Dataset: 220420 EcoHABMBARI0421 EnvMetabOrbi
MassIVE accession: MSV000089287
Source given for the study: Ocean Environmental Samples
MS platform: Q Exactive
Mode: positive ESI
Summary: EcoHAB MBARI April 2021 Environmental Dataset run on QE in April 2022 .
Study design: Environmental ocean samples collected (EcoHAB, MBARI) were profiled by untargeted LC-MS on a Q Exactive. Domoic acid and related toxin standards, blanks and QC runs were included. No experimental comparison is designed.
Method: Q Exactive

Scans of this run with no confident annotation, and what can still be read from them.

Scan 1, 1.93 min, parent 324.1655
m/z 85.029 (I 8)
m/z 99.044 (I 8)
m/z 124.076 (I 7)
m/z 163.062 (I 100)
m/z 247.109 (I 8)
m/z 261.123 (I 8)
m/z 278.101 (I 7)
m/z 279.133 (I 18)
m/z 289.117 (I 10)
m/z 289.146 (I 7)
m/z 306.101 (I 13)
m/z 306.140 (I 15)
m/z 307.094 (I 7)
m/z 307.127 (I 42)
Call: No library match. No formula scored well. Fragments with one fitting formula: 124.076 C7H10NO+, 99.044 C5H7O2+, 85.029 C4H5O2+.

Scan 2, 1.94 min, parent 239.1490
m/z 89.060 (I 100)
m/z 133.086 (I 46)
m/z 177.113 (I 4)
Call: Likely pentaethylene glycol, OCCOCCOCCOCCOCCO (C10H22O6, [M+H]+). Likely class: Organooxygen compounds.
Annotated peaks: 177.113 C8H17O4+ from *CCOCCOCCOCCO; 133.086 C6H13O3+ from *CCOCCOCCO; 89.060 C4H9O2+ from *CCOCCO
Ranked candidates for C10H22O6 [M+H]+: 0.84 pentaethylene glycol, OCCOCCOCCOCCOCCO; 0.16 none of these

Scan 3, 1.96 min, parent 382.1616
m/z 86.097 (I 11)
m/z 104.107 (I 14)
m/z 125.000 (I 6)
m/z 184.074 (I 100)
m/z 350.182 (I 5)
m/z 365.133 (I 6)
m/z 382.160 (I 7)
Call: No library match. Tentative formulas, best first: C15H29NO8P+ (78% of fragment height). Under C15H29NO8P+: main product ions: 184.074 C5H15NO4P+, 125.000 C2H6O4P+, 104.107 C5H14NO+, 86.097 C5H12N+.

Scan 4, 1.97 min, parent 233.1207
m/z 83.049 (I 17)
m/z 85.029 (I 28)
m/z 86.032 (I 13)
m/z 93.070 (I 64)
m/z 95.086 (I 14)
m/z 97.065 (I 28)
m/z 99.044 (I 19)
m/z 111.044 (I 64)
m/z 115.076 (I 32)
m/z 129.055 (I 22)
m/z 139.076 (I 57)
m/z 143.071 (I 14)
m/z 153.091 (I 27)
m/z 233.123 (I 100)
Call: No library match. No formula scored well. Fragments with one fitting formula: 143.071 C7H11O3+, 129.055 C6H9O3+, 115.076 C6H11O2+, 99.044 C5H7O2+, 97.065 C6H9O+, 95.086 C7H11+, 85.029 C4H5O2+, 83.049 C5H7O+.

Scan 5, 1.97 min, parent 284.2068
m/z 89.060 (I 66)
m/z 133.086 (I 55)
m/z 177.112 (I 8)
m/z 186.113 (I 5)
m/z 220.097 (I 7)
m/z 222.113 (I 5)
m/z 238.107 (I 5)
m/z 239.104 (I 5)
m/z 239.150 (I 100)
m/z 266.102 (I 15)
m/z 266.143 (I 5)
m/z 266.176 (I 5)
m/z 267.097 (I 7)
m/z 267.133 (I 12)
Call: C12H30NO6+; most likely C12H26O6 as [M+NH4]+. No structure assigned. Likely class: Organooxygen compounds.
Annotated peaks: 239.150 C10H23O6+ loss of C2H7N; 186.113 C9H16NO3+ loss of C3H14O3; 133.086 C6H13O3+; 89.060 C4H9O2+
Ranked candidates for C12H26O6 [M+NH4]+: 0.41 3,6,9,12,15-Pentaoxaheptadecan-1-ol, CCOCCOCCOCCOCCOCCO; 0.59 none of these

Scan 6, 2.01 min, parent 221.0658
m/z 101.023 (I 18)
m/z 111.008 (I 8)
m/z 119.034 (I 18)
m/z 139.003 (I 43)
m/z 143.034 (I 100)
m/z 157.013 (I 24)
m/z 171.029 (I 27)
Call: Likely dimethyl citrate, COC(=O)CC(O)(CC(=O)O)C(=O)OC or a close isomer (C8H12O7, [M+H]+). Likely class: Carboxylic acids and derivatives.
Annotated peaks: 171.029 C7H7O5+ loss of CH6O2; 157.013 C6H5O5+ loss of C2H8O2; 143.034 C6H7O4+ loss of C2H6O3; 119.034 C4H7O4+; 111.008 C5H3O3+; 101.023 C4H5O3+
Ranked candidates for C8H12O7 [M+H]+: 0.32 dimethyl citrate, COC(=O)CC(O)(CC(=O)O)C(=O)OC; 0.25 Citronensauredimethylester, COC(=O)CC(O)(CC(=O)OC)C(=O)O; 0.05 3-methoxy-3-methoxycarbonylpentanedioic acid, COC(=O)C(CC(=O)O)(CC(=O)O)OC; 0.38 none of these

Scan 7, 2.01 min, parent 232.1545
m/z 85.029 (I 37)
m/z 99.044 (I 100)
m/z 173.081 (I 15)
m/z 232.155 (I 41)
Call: Ion formula C11H22NO4+; adduct and structure open. This scan alone may not settle the call.
Annotated peaks: 232.155 C11H22NO4+ (precursor); 173.081 C8H13O4+ loss of C3H9N; 99.044 C5H7O2+; 85.029 C4H5O2+

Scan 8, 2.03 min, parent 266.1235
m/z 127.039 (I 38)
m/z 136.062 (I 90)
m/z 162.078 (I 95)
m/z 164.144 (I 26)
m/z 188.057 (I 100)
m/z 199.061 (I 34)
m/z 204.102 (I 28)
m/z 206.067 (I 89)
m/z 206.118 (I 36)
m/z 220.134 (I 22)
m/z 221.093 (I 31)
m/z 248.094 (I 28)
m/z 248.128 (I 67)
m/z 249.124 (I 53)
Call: Tentative composition C10H20NO7+. The call may need more than this one scan.

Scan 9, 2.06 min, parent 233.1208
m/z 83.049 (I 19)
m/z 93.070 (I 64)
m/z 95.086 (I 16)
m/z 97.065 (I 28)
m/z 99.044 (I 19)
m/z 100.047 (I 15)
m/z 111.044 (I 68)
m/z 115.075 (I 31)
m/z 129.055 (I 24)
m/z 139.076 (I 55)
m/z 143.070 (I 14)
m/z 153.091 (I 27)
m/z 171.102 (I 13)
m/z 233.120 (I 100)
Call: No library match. Tentative formulas, best first: C11H21O3S+ (93% of fragment height). Under C11H21O3S+: fragment formulas: 171.102 C9H15O3+, 153.091 C9H13O2+, 143.070 C7H11O3+, 139.076 C8H11O2+, 129.055 C6H9O3+, 115.075 C6H11O2+, 111.044 C6H7O2+, 99.044 C5H7O2+, 97.065 C6H9O+, 95.086 C7H11+, 93.070 C7H9+, 83.049 C5H7O+.

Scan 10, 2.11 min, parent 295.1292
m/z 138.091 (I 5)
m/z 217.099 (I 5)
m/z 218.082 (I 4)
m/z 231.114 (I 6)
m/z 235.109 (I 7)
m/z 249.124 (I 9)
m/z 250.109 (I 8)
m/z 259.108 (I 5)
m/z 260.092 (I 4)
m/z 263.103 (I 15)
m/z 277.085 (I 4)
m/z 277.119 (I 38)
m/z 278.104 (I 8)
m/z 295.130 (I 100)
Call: Tentatively Aspartame, COC(=O)C(Cc1ccccc1)NC(=O)C(N)CC(=O)O or a related isomer (C14H18N2O5, [M+H]+).
Annotated peaks: 295.130 C14H19N2O5+ (precursor); 277.119 C14H17N2O4+ loss of H2O; 263.103 C13H15N2O4+ loss of CH4O; 260.092 C14H14NO4+ loss of H2O + NH3; 259.108 C14H15N2O3+ loss of 2 H2O; 250.109 C13H16NO4+ loss of CH3NO; 249.124 C13H17N2O3+ loss of CH2O2; 235.109 C12H15N2O3+ loss of C2H4O2; 231.114 C13H15N2O2+ loss of CH2O2 + H2O; 218.082 C12H12NO3+ loss of C2H7NO2; 138.091 C8H12NO+
Ranked candidates: 0.61 Aspartame, COC(=O)C(Cc1ccccc1)NC(=O)C(N)CC(=O)O as [M+H]+; 0.04 NC(CC1(C(=O)C(N)CCC(=O)O)C=CC(O)=CC1)C(=O)O as [M+H-H2O]+; 0.35 none of these

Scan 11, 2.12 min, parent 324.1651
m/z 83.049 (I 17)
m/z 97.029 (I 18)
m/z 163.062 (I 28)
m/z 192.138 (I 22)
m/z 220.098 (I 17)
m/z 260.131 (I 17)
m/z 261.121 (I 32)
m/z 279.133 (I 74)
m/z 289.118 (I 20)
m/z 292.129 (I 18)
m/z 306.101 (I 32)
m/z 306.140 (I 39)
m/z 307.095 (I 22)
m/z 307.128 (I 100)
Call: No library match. No formula scored well. Fragments with one fitting formula: 97.029 C5H5O2+, 83.049 C5H7O+.

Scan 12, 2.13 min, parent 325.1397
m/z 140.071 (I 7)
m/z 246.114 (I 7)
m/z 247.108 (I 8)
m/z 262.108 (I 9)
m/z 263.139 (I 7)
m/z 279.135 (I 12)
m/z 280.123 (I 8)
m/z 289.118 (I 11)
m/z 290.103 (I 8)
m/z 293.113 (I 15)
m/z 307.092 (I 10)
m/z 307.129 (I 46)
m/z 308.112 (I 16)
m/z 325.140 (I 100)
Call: C15H21N2O6+; most likely C15H20N2O6 as [M+H]+. No structure assigned.
Annotated peaks: 325.140 C15H21N2O6+ (precursor); 307.129 C15H19N2O5+ loss of H2O; 293.113 C14H17N2O5+ loss of CH4O; 290.103 C15H16NO5+ loss of H2O + NH3; 279.135 C14H19N2O4+ loss of CH2O2; 263.139 C14H19N2O3+ loss of CH2O3; 262.108 C14H16NO4+ loss of CH5NO2; 247.108 C13H15N2O3+ loss of C2H6O3; 140.071 C7H10NO2+

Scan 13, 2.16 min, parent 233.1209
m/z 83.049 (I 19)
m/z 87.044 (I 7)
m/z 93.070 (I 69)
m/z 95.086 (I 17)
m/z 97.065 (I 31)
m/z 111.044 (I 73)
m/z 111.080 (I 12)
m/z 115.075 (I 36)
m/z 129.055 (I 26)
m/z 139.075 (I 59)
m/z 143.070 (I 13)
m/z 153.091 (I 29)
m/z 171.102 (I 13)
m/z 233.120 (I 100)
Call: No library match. Tentative formulas, best first: C11H21O3S+ (97% of fragment height). Under C11H21O3S+: assigned ions: 171.102 C9H15O3+, 153.091 C9H13O2+, 143.070 C7H11O3+, 139.075 C8H11O2+, 129.055 C6H9O3+, 115.075 C6H11O2+, 111.080 C7H11O+, 111.044 C6H7O2+, 97.065 C6H9O+, 95.086 C7H11+, 93.070 C7H9+, 87.044 C4H7O2+, 83.049 C5H7O+.

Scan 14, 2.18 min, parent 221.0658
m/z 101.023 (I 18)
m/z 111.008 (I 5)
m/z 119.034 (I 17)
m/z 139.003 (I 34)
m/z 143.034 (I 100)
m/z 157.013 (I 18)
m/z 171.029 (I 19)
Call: Likely dimethyl citrate, COC(=O)CC(O)(CC(=O)O)C(=O)OC or a close isomer (C8H12O7, [M+H]+). Likely class: Carboxylic acids and derivatives.
Annotated peaks: 171.029 C7H7O5+ loss of CH6O2; 157.013 C6H5O5+ loss of C2H8O2; 143.034 C6H7O4+ loss of C2H6O3; 119.034 C4H7O4+; 111.008 C5H3O3+; 101.023 C4H5O3+
Ranked candidates for C8H12O7 [M+H]+: 0.32 dimethyl citrate, COC(=O)CC(O)(CC(=O)O)C(=O)OC; 0.25 Citronensauredimethylester, COC(=O)CC(O)(CC(=O)OC)C(=O)O; 0.05 3-methoxy-3-methoxycarbonylpentanedioic acid, COC(=O)C(CC(=O)O)(CC(=O)O)OC; 0.38 none of these

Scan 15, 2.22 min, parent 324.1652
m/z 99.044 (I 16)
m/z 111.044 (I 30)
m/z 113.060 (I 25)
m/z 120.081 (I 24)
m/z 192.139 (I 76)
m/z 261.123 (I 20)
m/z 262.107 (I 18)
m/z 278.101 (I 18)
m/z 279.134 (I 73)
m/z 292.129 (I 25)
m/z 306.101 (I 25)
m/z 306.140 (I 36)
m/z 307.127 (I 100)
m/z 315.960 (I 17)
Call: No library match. No formula scored well. Fragments with one fitting formula: 120.081 C8H10N+, 113.060 C6H9O2+, 111.044 C6H7O2+, 99.044 C5H7O2+. Often a marker: 120.081 (phenylalanine immonium); isomers are possible.

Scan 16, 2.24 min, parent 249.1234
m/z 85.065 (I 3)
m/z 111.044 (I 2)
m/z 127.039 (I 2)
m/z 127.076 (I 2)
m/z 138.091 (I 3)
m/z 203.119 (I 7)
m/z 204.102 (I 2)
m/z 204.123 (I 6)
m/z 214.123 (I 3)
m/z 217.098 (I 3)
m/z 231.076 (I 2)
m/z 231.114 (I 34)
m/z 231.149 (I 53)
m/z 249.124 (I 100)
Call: Tentative composition C13H17N2O3+.

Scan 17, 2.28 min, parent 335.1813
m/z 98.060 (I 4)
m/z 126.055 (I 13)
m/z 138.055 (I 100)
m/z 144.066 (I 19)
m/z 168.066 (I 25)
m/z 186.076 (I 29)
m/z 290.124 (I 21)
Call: Tentative composition C14H27N2O7+. Likely class: Organooxygen compounds.
Annotated peaks: 290.124 C12H20NO7+ loss of C2H7N; 186.076 C8H12NO4+; 168.066 C8H10NO3+; 144.066 C6H10NO3+; 138.055 C7H8NO2+; 126.055 C6H8NO2+; 98.060 C5H8NO+

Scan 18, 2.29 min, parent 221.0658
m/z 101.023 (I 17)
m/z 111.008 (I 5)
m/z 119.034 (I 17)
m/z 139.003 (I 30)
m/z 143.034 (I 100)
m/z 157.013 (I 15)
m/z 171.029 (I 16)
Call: Likely dimethyl citrate, COC(=O)CC(O)(CC(=O)O)C(=O)OC or a close isomer (C8H12O7, [M+H]+). Likely class: Carboxylic acids and derivatives.
Annotated peaks: 171.029 C7H7O5+ loss of CH6O2; 157.013 C6H5O5+ loss of C2H8O2; 143.034 C6H7O4+ loss of C2H6O3; 119.034 C4H7O4+; 111.008 C5H3O3+; 101.023 C4H5O3+
Ranked candidates for C8H12O7 [M+H]+: 0.32 dimethyl citrate, COC(=O)CC(O)(CC(=O)O)C(=O)OC; 0.25 Citronensauredimethylester, COC(=O)CC(O)(CC(=O)OC)C(=O)O; 0.05 3-methoxy-3-methoxycarbonylpentanedioic acid, COC(=O)C(CC(=O)O)(CC(=O)O)OC; 0.38 none of these

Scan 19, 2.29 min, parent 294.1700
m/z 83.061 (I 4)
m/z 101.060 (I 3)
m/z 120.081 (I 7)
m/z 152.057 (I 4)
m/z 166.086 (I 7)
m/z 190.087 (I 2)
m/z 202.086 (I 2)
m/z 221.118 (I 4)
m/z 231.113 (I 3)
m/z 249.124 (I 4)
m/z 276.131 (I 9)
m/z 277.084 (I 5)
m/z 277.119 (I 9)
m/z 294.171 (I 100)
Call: Tentative composition C16H24NO4+.

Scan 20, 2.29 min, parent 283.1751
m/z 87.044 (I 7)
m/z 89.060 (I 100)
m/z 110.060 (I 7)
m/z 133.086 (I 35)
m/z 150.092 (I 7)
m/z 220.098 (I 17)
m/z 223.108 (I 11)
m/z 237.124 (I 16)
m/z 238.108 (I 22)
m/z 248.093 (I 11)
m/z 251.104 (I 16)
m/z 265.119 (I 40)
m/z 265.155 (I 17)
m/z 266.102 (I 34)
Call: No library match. No formula scored well. Fragments with one fitting formula: 150.092 C9H12NO+, 133.086 C6H13O3+, 110.060 C6H8NO+, 89.060 C4H9O2+. Often a marker: 133.086 (polyethylene glycol unit), 89.060 (polyethylene glycol unit); isomers are possible.

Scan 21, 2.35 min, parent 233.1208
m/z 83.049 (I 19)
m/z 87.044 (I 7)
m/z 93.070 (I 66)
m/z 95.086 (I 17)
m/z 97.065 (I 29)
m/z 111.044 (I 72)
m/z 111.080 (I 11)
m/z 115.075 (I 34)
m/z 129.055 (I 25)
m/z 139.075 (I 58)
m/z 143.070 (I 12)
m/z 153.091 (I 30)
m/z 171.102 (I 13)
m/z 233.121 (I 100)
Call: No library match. Tentative formulas, best first: C11H21O3S+ (97% of fragment height). Under C11H21O3S+: assigned ions: 171.102 C9H15O3+, 153.091 C9H13O2+, 143.070 C7H11O3+, 139.075 C8H11O2+, 129.055 C6H9O3+, 115.075 C6H11O2+, 111.080 C7H11O+, 111.044 C6H7O2+, 97.065 C6H9O+, 95.086 C7H11+, 93.070 C7H9+, 87.044 C4H7O2+, 83.049 C5H7O+.

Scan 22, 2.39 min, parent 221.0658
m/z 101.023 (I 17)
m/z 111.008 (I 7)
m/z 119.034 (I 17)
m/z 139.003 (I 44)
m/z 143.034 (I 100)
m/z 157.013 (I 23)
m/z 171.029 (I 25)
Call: Likely dimethyl citrate, COC(=O)CC(O)(CC(=O)O)C(=O)OC or a close isomer (C8H12O7, [M+H]+). Likely class: Carboxylic acids and derivatives.
Annotated peaks: 171.029 C7H7O5+ loss of CH6O2; 157.013 C6H5O5+ loss of C2H8O2; 143.034 C6H7O4+ loss of C2H6O3; 119.034 C4H7O4+; 111.008 C5H3O3+; 101.023 C4H5O3+
Ranked candidates for C8H12O7 [M+H]+: 0.32 dimethyl citrate, COC(=O)CC(O)(CC(=O)O)C(=O)OC; 0.25 Citronensauredimethylester, COC(=O)CC(O)(CC(=O)OC)C(=O)O; 0.05 3-methoxy-3-methoxycarbonylpentanedioic acid, COC(=O)C(CC(=O)O)(CC(=O)O)OC; 0.38 none of these

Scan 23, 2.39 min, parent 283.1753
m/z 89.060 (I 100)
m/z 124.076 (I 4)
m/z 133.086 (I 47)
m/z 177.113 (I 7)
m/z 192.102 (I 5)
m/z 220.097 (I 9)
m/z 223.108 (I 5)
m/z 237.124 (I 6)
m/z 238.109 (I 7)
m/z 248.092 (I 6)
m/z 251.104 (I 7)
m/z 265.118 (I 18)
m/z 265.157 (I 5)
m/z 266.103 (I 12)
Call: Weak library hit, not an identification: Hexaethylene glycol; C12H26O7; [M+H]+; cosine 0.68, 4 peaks. Tentative formulas, best first: C12H27O7+ (31% of fragment height). Fragments with one fitting formula: 133.086 C6H13O3+, 89.060 C4H9O2+. Often a marker: 133.086 (polyethylene glycol unit), 89.060 (polyethylene glycol unit); isomers are possible.

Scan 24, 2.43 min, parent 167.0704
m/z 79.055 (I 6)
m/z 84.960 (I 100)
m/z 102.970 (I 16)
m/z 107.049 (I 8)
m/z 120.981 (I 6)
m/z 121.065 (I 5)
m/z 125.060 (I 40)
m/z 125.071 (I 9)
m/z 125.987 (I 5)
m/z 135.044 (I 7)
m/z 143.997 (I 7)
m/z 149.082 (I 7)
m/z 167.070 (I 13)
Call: Ion formula C9H11O3+; adduct and structure open.

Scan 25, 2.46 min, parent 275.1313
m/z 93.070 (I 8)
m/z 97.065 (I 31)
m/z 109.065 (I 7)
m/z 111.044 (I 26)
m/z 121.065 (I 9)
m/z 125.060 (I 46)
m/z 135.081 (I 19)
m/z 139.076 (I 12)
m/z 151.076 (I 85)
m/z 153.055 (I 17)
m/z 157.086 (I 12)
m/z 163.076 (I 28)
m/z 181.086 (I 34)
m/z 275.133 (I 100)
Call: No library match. Tentative formulas, best first: C13H23O4S+ (97% of fragment height). The first would be C13H22O4S as [M+H]+. Under C13H23O4S+: fragments: 181.086 C10H13O3+, 163.076 C10H11O2+, 157.086 C8H13O3+, 153.055 C8H9O3+, 151.076 C9H11O2+, 139.076 C8H11O2+, 135.081 C9H11O+, 125.060 C7H9O2+, 121.065 C8H9O+, 111.044 C6H7O2+, 109.065 C7H9O+, 97.065 C6H9O+, 93.070 C7H9+.

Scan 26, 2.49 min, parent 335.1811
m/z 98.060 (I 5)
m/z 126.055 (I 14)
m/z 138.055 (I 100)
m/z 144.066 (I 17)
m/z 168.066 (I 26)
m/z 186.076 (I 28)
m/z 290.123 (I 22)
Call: Tentative composition C14H27N2O7+. Likely class: Organooxygen compounds.
Annotated peaks: 290.123 C12H20NO7+ loss of C2H7N; 186.076 C8H12NO4+; 168.066 C8H10NO3+; 144.066 C6H10NO3+; 138.055 C7H8NO2+; 126.055 C6H8NO2+; 98.060 C5H8NO+

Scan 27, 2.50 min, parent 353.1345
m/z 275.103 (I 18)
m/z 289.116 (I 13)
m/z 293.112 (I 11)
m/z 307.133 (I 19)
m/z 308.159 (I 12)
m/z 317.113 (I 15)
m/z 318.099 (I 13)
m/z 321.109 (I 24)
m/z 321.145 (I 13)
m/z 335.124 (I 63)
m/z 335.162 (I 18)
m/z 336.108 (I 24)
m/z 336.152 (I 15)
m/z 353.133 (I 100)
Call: Tentative composition C16H21N2O7+.
Annotated peaks: 353.133 C16H21N2O7+ (precursor); 336.108 C16H18NO7+ loss of NH3; 335.124 C16H19N2O6+ loss of H2O; 321.109 C15H17N2O6+ loss of CH4O; 317.113 C16H17N2O5+ loss of 2 H2O; 289.116 C12H19NO7+•; 275.103 C14H15N2O4+ loss of C2H6O3

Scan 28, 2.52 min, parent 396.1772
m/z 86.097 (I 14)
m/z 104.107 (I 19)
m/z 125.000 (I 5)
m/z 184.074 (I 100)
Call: A weak lead: LPC 8:2;O, C16H30NO8P, [M+H]+.
Annotated peaks: 184.074 C5H15NO4P+; 125.000 C2H6O4P+; 104.107 C5H14NO+; 86.097 C5H12N+

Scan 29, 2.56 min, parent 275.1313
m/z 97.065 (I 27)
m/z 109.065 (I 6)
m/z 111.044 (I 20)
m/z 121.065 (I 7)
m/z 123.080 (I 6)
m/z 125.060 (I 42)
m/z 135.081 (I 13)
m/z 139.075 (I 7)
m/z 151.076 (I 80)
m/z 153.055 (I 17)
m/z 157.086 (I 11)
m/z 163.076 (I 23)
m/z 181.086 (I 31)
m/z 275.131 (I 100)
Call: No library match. Tentative formulas, best first: C13H23O4S+ (100% of fragment height). The first would be C13H22O4S as [M+H]+. Under C13H23O4S+: assigned ions: 181.086 C10H13O3+, 163.076 C10H11O2+, 157.086 C8H13O3+, 153.055 C8H9O3+, 151.076 C9H11O2+, 139.075 C8H11O2+, 135.081 C9H11O+, 125.060 C7H9O2+, 123.080 C8H11O+, 121.065 C8H9O+, 111.044 C6H7O2+, 109.065 C7H9O+, 97.065 C6H9O+.
